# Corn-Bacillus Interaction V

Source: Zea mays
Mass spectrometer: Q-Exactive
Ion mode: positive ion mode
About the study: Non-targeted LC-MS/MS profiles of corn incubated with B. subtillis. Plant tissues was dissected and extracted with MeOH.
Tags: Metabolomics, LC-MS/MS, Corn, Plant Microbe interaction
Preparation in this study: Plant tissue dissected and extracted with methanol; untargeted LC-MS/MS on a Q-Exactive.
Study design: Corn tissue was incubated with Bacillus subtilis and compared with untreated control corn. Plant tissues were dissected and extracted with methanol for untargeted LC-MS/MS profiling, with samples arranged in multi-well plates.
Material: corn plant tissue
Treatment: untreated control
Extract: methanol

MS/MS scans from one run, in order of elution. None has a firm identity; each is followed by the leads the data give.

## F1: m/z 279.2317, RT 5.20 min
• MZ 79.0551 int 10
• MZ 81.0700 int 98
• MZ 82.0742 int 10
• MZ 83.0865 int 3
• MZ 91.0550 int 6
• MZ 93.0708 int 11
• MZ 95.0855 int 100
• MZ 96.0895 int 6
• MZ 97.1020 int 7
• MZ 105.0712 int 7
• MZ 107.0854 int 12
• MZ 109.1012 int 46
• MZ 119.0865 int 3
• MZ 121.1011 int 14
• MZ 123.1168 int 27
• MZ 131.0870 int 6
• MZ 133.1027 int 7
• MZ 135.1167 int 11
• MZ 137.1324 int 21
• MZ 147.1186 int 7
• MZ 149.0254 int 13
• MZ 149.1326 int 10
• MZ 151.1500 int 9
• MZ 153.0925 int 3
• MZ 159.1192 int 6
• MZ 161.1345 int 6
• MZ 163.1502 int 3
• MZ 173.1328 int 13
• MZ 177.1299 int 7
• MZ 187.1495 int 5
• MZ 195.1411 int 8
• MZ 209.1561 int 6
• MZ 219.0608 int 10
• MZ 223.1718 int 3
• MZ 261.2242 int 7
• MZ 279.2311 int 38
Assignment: Likely the lipid FA 18:3 (C18H30O2, [M+H]+).
Peak formulas, by exact mass: m/z 79.0551 C6H7+; m/z 81.0700 C6H9+; m/z 91.0550 C7H7+; m/z 93.0708 C7H9+; m/z 95.0855 C7H11+; m/z 97.1020 C7H13+; m/z 107.0854 C8H11+; m/z 109.1012 C8H13+; m/z 121.1011 C9H13+; m/z 123.1168 C9H15+; m/z 135.1167 C10H15+; m/z 137.1324 C10H17+; m/z 149.1326 C11H17+; m/z 279.2311 C18H31O2+ (precursor)

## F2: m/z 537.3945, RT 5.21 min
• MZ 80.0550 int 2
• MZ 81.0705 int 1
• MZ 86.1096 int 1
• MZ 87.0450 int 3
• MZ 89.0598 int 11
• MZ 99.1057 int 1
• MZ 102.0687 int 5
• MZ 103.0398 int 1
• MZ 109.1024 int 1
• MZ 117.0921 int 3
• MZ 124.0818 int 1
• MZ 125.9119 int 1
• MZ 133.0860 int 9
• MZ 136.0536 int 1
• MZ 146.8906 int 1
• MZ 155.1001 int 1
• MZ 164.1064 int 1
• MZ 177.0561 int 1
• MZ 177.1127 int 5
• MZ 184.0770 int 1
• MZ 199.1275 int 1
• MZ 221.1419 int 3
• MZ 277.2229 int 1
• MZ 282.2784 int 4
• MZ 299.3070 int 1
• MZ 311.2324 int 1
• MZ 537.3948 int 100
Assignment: Ion formula probably C35H53O4+. This scan alone may not settle the call.
Peak formulas, by exact mass: m/z 81.0705 C6H9+; m/z 87.0450 C4H7O2+; m/z 103.0398 C4H7O3+; m/z 537.3948 C35H53O4+ (precursor)

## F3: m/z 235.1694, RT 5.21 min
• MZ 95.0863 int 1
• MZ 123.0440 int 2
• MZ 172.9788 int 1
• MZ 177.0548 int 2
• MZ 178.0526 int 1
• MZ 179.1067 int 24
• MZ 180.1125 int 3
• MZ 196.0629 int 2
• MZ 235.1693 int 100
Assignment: Likely 3,5-Ditert-butyl-4-hydroxybenzaldehyde, CC(C)(C)c1cc(C=O)cc(C(C)(C)C)c1O (C15H22O2, [M+H]+).
Ranked candidates for C15H22O2 [M+H]+: 3,5-Ditert-butyl-4-hydroxybenzaldehyde, CC(C)(C)c1cc(C=O)cc(C(C)(C)C)c1O: 0.90; 3,5-Di-tert-butylsalicylaldehyde, CC(C)(C)c1cc(C=O)c(O)c(C(C)(C)C)c1: 0.05; other: 0.05
Peak formulas, by exact mass: m/z 123.0440 C7H7O2+; m/z 179.1067 C11H15O2+; m/z 235.1693 C15H23O2+ (precursor)

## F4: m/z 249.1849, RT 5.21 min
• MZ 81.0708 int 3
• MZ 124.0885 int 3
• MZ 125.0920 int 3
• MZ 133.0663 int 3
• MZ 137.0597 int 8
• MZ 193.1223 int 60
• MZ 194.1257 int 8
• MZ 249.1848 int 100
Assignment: Likely 3',5'-Bis(tert-butyl)-4'-hydroxyacetophenone, CC(=O)c1cc(C(C)(C)C)c(O)c(C(C)(C)C)c1 (C16H24O2, [M+H]+).
Ranked candidates for C16H24O2 [M+H]+: 3',5'-Bis(tert-butyl)-4'-hydroxyacetophenone, CC(=O)c1cc(C(C)(C)C)c(O)c(C(C)(C)C)c1: 0.85; 1-(3,5-dibutyl-4-hydroxyphenyl)ethanone, CCCCc1cc(C(C)=O)cc(CCCC)c1O: 0.04; other: 0.11
Peak formulas, by exact mass: m/z 81.0708 C6H9+; m/z 137.0597 C8H9O2+; m/z 193.1223 C12H17O2+; m/z 249.1848 C16H25O2+ (precursor)

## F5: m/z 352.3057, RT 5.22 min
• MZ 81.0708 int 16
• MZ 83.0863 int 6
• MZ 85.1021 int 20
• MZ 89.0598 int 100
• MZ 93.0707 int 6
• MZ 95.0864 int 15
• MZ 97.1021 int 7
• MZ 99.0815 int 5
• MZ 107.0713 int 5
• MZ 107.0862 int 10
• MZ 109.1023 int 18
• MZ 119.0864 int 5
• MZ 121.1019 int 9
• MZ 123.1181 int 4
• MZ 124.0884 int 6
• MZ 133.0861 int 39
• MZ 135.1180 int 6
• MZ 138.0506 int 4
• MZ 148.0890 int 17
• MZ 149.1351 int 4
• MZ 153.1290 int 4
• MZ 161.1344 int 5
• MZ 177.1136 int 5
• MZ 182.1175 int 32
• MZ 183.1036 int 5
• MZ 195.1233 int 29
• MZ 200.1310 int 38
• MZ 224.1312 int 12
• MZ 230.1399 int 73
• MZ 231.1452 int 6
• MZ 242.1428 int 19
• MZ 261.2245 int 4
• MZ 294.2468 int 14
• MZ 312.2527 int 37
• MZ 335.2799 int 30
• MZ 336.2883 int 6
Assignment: [M+NH4]+ of C18H38O5; a weak lead is 2-[2-[2-(2-decoxyethoxy)ethoxy]ethoxy]ethanol, CCCCCCCCCCOCCOCCOCCOCCO or something close to it.

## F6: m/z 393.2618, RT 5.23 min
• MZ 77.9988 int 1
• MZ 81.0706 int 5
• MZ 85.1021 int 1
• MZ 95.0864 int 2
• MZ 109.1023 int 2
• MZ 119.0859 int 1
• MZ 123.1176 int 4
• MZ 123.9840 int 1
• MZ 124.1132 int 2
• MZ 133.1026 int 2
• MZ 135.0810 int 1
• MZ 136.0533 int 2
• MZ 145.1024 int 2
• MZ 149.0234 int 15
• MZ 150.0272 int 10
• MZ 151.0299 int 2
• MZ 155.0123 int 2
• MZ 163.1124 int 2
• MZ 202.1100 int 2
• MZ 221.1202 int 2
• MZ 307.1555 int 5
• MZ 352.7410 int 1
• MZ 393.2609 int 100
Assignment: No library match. No formula scored well. Fragments with one fitting formula: 163.1124 C11H15O+, 135.0810 C9H11O+, 123.1176 C9H15+, 119.0859 C9H11+, 95.0864 C7H11+, 85.1021 C6H13+, 81.0706 C6H9+.

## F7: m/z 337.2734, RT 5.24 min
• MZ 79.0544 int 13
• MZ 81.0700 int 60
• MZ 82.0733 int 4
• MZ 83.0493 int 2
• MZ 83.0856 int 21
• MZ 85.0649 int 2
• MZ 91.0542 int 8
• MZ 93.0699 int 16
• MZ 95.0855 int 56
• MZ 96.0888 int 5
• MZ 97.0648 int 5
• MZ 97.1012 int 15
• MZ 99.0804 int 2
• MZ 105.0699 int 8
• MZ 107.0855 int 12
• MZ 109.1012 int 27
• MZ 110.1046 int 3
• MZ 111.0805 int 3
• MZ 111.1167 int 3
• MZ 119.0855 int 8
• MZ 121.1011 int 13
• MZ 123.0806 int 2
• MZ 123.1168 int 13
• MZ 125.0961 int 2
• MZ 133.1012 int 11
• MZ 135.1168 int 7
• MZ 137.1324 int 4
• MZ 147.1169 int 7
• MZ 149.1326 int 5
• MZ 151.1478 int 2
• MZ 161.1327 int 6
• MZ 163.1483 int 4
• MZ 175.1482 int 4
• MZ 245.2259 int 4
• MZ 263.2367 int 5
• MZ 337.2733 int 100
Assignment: Tentatively the lipid MG 18:2 (C21H38O4, [M+H-H2O]+).
Peak formulas, by exact mass: m/z 79.0544 C6H7+; m/z 81.0700 C6H9+; m/z 83.0856 C6H11+; m/z 91.0542 C7H7+; m/z 93.0699 C7H9+; m/z 95.0855 C7H11+; m/z 97.0648 C6H9O+; m/z 97.1012 C7H13+; m/z 105.0699 C8H9+; m/z 107.0855 C8H11+; m/z 109.1012 C8H13+; m/z 111.0805 C7H11O+; m/z 111.1167 C8H15+; m/z 119.0855 C9H11+; m/z 121.1011 C9H13+; m/z 123.1168 C9H15+; m/z 133.1012 C10H13+; m/z 135.1168 C10H15+; m/z 137.1324 C10H17+; m/z 147.1169 C11H15+; m/z 149.1326 C11H17+; m/z 161.1327 C12H17+; m/z 163.1483 C12H19+; m/z 175.1482 C13H19+; m/z 245.2259 C18H29+; m/z 263.2367 C18H31O+; m/z 337.2733 C21H37O3+ (precursor)

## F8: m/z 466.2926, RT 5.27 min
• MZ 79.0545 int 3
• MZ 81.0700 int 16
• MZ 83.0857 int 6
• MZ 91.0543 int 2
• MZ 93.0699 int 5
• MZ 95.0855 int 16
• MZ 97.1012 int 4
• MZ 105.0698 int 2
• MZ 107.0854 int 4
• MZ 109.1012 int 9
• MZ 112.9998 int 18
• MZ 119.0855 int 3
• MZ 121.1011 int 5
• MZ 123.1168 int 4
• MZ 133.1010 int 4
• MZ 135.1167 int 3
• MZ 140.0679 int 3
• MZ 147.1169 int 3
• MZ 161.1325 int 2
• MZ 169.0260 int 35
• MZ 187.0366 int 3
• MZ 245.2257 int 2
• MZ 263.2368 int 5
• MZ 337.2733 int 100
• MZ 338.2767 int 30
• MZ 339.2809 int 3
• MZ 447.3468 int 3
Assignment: [M+NH4]+ of C22H41O7P; a weak lead is CCCCCC=CCC=CCCCCCCCC(=O)OCC(O)COP(=O)(O)OC or something close to it. Class: Glycerophospholipids.
Ranked candidates for C22H41O7P [M+NH4]+: CCCCCC=CCC=CCCCCCCCC(=O)OCC(O)COP(=O)(O)OC: 0.51; CCCCCC=CCC=CCCCCCCCC(=O)OC(CO)COP(=O)(O)OC (in silico): 0.04; other: 0.45
Peak formulas, by exact mass: m/z 81.0700 C6H9+; m/z 83.0857 C6H11+; m/z 93.0699 C7H9+; m/z 95.0855 C7H11+; m/z 97.1012 C7H13+; m/z 107.0854 C8H11+; m/z 109.1012 C8H13+; m/z 112.9998 CH6O4P+; m/z 121.1011 C9H13+; m/z 123.1168 C9H15+; m/z 169.0260 C4H10O5P+; m/z 263.2368 C18H31O+; m/z 337.2733 C21H37O3+

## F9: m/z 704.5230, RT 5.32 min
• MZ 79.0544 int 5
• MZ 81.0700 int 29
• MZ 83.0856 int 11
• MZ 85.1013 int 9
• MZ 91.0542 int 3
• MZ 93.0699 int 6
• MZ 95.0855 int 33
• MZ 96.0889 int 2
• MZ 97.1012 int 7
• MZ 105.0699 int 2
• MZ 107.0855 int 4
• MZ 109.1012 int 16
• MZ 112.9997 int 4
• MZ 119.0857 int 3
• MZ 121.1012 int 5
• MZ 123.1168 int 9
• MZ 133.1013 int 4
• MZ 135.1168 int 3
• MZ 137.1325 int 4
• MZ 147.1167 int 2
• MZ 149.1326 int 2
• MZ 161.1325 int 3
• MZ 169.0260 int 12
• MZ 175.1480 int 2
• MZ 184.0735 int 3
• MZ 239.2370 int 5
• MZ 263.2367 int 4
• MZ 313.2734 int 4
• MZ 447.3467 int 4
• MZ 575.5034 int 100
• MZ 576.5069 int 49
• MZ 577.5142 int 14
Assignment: C38H75NO8P+; most likely C38H71O8P as [M+NH4]+. No structure assigned. Class: Glycerophospholipids.
Ranked candidates for C38H71O8P [M+NH4]+: CCCCCC=CCC=CCCCCCCCC(=O)OC(COC(=O)CCCCCCCCCCCCCCC)COP(=O)(O)OC: 0.30; CCCCCC=CCC=CCCCCCCCC(=O)OCC(COP(=O)(O)OC)OC(=O)CCCCCCCCCCCCCCC (in silico): 0.04; other: 0.66
Peak formulas, by exact mass: m/z 79.0544 C6H7+; m/z 81.0700 C6H9+; m/z 83.0856 C6H11+; m/z 85.1013 C6H13+; m/z 93.0699 C7H9+; m/z 95.0855 C7H11+; m/z 97.1012 C7H13+; m/z 107.0855 C8H11+; m/z 109.1012 C8H13+; m/z 121.1012 C9H13+; m/z 123.1168 C9H15+; m/z 169.0260 C4H10O5P+; m/z 239.2370 C16H31O+; m/z 263.2367 C18H31O+; m/z 575.5034 C37H67O4+

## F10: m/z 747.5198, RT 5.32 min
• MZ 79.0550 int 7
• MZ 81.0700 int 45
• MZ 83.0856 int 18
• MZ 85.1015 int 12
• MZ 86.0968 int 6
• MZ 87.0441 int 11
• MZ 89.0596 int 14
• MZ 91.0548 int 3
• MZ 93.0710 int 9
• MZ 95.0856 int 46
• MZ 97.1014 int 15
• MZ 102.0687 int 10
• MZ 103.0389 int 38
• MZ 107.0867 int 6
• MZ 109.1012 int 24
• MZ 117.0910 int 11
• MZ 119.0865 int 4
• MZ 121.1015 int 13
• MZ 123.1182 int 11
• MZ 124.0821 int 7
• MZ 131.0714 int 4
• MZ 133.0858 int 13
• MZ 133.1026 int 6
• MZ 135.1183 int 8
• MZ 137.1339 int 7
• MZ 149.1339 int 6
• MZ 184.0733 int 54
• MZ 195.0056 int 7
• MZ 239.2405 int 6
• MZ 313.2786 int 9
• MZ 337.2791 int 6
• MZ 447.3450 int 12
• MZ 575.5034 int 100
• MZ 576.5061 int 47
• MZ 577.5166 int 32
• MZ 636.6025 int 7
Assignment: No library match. Candidate ion formulas, none certain: C40H76O10P+, score 0.25. Fragments with one fitting formula: 121.1015 C9H13+, 109.1012 C8H13+, 103.0389 C4H7O3+, 97.1014 C7H13+, 95.0856 C7H11+, 89.0596 C4H9O2+, 87.0441 C4H7O2+, 86.0968 C5H12N+, 85.1015 C6H13+, 83.0856 C6H11+, 81.0700 C6H9+, 79.0550 C6H7+.

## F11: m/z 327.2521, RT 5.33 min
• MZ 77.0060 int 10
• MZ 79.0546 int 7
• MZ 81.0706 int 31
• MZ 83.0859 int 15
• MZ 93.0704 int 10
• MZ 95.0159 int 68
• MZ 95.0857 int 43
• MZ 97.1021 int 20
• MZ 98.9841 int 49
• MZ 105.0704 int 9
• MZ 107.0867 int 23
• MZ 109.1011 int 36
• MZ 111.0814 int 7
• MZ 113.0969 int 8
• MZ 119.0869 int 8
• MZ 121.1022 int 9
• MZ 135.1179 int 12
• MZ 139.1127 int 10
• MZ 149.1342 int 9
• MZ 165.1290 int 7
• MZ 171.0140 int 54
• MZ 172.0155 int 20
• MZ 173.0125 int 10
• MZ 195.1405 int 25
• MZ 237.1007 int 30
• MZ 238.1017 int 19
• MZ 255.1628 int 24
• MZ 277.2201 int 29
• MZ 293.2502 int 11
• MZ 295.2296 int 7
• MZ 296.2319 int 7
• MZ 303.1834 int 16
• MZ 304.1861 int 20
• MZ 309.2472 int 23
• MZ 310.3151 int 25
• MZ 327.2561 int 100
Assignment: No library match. No formula scored well. Fragments with one fitting formula: 113.0969 C7H13O+, 111.0814 C7H11O+, 109.1011 C8H13+, 105.0704 C8H9+, 97.1021 C7H13+, 95.0857 C7H11+, 93.0704 C7H9+, 83.0859 C6H11+, 81.0706 C6H9+, 79.0546 C6H7+.

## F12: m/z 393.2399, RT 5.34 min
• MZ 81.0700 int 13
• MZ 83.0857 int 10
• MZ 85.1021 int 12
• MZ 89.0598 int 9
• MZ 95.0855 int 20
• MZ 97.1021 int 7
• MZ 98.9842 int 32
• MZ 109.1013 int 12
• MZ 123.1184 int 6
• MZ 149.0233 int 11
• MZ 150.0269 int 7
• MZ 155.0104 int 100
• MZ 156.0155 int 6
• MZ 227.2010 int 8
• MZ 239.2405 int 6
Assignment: Ion formula C19H38O6P+; adduct and structure open. Class: Glycerophospholipids.
Peak formulas, by exact mass: m/z 81.0700 C6H9+; m/z 83.0857 C6H11+; m/z 85.1021 C6H13+; m/z 89.0598 C4H9O2+; m/z 95.0855 C7H11+; m/z 97.1021 C7H13+; m/z 98.9842 H4O4P+; m/z 109.1013 C8H13+; m/z 149.0233 C8H5O3+; m/z 155.0104 C3H8O5P+; m/z 227.2010 C14H27O2+

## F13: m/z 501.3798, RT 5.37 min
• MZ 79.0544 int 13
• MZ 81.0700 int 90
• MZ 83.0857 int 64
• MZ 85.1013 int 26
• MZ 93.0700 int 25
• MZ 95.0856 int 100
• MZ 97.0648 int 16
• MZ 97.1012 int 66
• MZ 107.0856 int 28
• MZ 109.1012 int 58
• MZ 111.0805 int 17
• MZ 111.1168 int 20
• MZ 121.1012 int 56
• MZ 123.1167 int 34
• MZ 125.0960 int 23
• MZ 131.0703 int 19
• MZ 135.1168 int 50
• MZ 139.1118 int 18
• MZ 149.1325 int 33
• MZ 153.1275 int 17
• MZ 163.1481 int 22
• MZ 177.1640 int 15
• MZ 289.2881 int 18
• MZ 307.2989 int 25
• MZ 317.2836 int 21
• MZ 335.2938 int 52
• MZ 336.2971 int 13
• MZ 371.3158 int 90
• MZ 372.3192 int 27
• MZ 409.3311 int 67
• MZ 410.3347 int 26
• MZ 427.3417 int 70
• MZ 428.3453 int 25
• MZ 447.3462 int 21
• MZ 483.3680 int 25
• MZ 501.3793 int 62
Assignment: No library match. Candidate ion formulas, none certain: C28H53O7+, score 0.87; C29H49N4O3+, score 0.12. The first would be C28H52O7 as [M+H]+. Under C28H53O7+: main product ions: 483.3680 C28H51O6+, 447.3462 C28H47O4+, 427.3417 C25H47O5+, 409.3311 C25H45O4+, 371.3158 C22H43O4+, 335.2938 C22H39O2+, 307.2989 C21H39O+, 289.2881 C21H37+, 177.1640 C13H21+, 163.1481 C12H19+, 153.1275 C10H17O+, 149.1325 C11H17+, 139.1118 C9H15O+, 135.1168 C10H15+, 131.0703 C6H11O3+, 125.0960 C8H13O+, 123.1167 C9H15+, 121.1012 C9H13+, 111.1168 C8H15+, 111.0805 C7H11O+, 109.1012 C8H13+, 107.0856 C8H11+, 97.1012 C7H13+, 97.0648 C6H9O+, 95.0856 C7H11+, 93.0700 C7H9+, 85.1013 C6H13+, 83.0857 C6H11+, 81.0700 C6H9+, 79.0544 C6H7+. Precursor loses H2O to 483.3680, 3 H2O to 447.3462.

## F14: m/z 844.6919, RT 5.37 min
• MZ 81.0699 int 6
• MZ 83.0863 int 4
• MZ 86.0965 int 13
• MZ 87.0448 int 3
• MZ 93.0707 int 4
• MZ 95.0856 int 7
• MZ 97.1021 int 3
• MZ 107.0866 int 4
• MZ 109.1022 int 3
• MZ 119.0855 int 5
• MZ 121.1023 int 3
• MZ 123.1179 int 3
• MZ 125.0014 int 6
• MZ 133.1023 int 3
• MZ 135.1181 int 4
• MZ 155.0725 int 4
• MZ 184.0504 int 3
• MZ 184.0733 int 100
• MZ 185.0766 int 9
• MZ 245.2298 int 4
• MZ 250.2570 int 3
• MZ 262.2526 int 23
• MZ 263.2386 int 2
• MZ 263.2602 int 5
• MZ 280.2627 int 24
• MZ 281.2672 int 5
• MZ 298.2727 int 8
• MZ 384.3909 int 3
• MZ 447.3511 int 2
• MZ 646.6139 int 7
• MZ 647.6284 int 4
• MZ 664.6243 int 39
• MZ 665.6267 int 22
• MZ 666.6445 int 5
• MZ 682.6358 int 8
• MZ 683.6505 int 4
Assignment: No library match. No formula scored well. Fragments with one fitting formula: 95.0856 C7H11+, 86.0965 C5H12N+, 81.0699 C6H9+.

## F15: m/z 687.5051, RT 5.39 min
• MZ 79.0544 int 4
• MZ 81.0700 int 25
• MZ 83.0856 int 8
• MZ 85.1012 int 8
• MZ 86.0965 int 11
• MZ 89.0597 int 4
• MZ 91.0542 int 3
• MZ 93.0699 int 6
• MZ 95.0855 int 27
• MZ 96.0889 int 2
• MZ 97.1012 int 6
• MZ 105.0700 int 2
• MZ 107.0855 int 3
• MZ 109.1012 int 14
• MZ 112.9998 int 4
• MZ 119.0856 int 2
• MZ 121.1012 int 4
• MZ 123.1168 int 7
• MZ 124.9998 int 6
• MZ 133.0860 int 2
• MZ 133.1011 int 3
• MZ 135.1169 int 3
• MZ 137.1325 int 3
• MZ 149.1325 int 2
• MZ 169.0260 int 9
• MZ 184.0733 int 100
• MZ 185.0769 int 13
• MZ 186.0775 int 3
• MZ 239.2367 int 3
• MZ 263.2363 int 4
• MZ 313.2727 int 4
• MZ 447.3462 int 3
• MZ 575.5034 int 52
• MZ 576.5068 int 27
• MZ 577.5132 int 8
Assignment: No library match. Candidate ion formulas, none certain: C37H72N2O7P+, score 0.10. Fragments with one fitting formula: 123.1168 C9H15+, 109.1012 C8H13+, 97.1012 C7H13+, 95.0855 C7H11+, 93.0699 C7H9+, 86.0965 C5H12N+, 85.1012 C6H13+, 83.0856 C6H11+, 81.0700 C6H9+.

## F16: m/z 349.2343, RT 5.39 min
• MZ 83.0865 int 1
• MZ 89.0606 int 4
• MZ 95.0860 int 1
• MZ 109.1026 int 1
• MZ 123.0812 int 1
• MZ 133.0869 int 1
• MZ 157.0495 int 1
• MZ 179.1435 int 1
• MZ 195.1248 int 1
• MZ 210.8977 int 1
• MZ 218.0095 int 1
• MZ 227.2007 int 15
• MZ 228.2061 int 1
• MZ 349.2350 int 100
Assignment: Ion formula probably C19H34NaO4+. This ion alone may not settle the call.
Peak formulas, by exact mass: m/z 83.0865 C6H11+; m/z 95.0860 C7H11+; m/z 123.0812 C8H11O+; m/z 157.0495 C7H9O4+; m/z 179.1435 C12H19O+; m/z 227.2007 C14H27O2+; m/z 349.2350 C19H34NaO4+ (precursor)
